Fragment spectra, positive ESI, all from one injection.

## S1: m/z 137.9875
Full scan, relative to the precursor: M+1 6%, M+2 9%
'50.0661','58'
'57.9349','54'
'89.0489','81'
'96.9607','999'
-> Likely inorganic or metal-containing ion. This scan alone may not settle the call. Eluted at 854 s. Energy setting: 15.

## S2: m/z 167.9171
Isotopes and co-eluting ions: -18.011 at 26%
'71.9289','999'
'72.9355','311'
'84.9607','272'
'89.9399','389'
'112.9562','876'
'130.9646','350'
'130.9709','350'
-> Likely inorganic or metal-containing ion. Eluted at 855 s. Energy setting: 15.

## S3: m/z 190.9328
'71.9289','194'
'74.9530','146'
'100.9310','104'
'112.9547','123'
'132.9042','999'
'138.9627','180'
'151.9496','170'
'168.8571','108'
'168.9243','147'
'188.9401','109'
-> Likely inorganic or metal-containing ion. This scan alone may not settle the call. Eluted at 849 s. Energy setting: 15.

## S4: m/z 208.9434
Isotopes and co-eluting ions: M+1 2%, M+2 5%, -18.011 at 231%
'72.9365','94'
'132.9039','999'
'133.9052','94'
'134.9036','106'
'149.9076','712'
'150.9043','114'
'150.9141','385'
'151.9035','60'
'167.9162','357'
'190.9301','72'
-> Likely inorganic or metal-containing ion. Eluted at 863 s. Energy setting: 15.

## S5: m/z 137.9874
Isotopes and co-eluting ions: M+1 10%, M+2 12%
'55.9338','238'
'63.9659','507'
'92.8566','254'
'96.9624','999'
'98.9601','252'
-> Likely inorganic or metal-containing ion. This scan alone may not settle the call. Eluted at 862 s. Energy setting: 15.

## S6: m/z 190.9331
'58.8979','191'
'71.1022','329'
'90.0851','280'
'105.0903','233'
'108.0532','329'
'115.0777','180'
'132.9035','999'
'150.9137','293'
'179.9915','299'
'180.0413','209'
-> No formula scored well. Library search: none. Eluted at 857 s. Energy setting: 15.

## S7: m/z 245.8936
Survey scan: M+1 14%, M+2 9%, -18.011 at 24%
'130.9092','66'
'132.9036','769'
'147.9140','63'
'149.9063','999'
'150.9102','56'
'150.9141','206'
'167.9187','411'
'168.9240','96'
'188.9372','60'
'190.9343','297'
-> Likely inorganic or metal-containing ion. Eluted at 859 s. Energy setting: 15.

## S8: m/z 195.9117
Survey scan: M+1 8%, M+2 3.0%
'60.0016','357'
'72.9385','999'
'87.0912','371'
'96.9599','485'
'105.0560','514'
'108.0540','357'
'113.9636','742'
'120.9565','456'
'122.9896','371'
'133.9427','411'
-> No formula scored well. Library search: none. Eluted at 848 s. Energy setting: 15.

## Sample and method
MS platform: Waters SYNAPT G2-S
